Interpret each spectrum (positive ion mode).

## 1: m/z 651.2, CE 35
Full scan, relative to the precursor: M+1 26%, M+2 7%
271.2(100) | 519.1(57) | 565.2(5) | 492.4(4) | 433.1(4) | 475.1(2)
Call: Tentative composition C29H31O17+. The call may need more than this one scan. Retention time: 86.6 min.

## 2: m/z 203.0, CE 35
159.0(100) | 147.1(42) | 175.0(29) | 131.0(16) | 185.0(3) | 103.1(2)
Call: Ion formula C11H7O4+; adduct and structure open. This scan alone may not settle the call. Retention time: 87.0 min.

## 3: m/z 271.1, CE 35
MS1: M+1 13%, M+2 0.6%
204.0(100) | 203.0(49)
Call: Ion formula C16H15O4+; adduct and structure open. This scan alone may not settle the call. Retention time: 87.1 min.

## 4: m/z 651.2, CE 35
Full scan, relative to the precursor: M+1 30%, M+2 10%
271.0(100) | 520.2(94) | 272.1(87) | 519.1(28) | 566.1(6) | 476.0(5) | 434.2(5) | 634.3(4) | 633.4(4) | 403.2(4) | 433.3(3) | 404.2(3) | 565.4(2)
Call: Tentative composition C29H31O17+. The call may need more than this one scan. Retention time: 86.9 min.

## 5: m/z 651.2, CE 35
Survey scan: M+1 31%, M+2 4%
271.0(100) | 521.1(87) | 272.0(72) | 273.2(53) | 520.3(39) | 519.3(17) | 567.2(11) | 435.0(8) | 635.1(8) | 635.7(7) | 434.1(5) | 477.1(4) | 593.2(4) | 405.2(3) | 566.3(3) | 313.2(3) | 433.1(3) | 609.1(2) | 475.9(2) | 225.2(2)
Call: Tentative composition C29H31O17+. The call may need more than this one scan. Retention time: 86.9 min.

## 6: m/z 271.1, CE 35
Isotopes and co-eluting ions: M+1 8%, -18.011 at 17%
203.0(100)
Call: Ion formula C16H15O4+; adduct and structure open. This scan alone may not settle the call. Retention time: 86.9 min.

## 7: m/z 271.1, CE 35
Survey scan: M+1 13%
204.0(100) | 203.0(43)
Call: Ion formula C16H15O4+; adduct and structure open. This scan alone may not settle the call. Retention time: 87.0 min.

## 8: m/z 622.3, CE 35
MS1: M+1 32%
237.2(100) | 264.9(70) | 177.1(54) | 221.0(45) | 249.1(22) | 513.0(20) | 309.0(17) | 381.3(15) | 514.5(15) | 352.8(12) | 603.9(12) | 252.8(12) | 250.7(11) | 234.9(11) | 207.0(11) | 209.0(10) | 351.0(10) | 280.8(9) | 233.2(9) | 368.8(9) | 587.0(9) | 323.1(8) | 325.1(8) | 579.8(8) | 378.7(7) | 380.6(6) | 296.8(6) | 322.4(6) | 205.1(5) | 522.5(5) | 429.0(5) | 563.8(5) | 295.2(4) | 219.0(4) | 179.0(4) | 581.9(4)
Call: Tentative composition C29H52NO13+. The call may need more than this one scan. Retention time: 87.0 min.

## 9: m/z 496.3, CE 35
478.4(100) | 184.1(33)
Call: Tentative composition C24H51NO7P+. This scan alone may not settle the call. The spectrum may be mixed. Retention time: 86.6 min.

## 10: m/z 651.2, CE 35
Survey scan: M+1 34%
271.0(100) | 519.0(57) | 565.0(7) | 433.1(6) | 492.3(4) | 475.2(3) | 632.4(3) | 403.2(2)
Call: Tentative composition C29H31O17+. The call may need more than this one scan. Retention time: 86.6 min.

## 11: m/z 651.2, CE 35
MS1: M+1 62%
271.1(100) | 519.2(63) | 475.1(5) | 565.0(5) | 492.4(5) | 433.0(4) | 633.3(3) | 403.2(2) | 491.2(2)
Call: Tentative composition C29H31O17+. The call may need more than this one scan. Retention time: 86.7 min.

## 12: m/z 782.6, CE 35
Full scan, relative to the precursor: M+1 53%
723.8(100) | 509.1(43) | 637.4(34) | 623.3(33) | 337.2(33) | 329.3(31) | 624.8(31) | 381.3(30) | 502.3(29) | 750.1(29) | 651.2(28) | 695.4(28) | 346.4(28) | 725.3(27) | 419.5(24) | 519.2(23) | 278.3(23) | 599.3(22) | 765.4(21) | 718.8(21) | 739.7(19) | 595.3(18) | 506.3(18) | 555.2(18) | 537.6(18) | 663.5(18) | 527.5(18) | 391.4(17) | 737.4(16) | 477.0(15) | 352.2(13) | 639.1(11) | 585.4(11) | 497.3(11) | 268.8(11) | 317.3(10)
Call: Tentative composition C44H81NO8P+. The call may need more than this one scan. Retention time: 86.6 min.

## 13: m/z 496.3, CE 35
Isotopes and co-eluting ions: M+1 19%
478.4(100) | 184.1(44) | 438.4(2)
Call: Tentative composition C24H51NO7P+. This scan alone may not settle the call. Retention time: 86.7 min.

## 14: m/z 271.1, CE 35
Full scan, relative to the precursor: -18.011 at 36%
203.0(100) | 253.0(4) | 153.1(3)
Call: Ion formula C16H15O4+; adduct and structure open. This scan alone may not settle the call. Retention time: 86.9 min.

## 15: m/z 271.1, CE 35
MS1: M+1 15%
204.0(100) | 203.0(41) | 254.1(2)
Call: Ion formula C16H15O4+; adduct and structure open. This scan alone may not settle the call. Retention time: 87.0 min.

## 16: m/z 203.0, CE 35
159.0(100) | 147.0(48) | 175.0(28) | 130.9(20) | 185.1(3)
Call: Ion formula C11H7O4+; adduct and structure open. This scan alone may not settle the call. Retention time: 87.1 min.

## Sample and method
Listed for the study as a whole: Petroselinum crispum, blank sample
MS platform: LTQ-FT (Thermo Fisher Scientific)
Sample: tissue: shoot; treatment: greenhouse grown, 15N labeled; organism: Petroselinum crispum; cultivar: Paramount
Study: LC-MS analysis of parsley
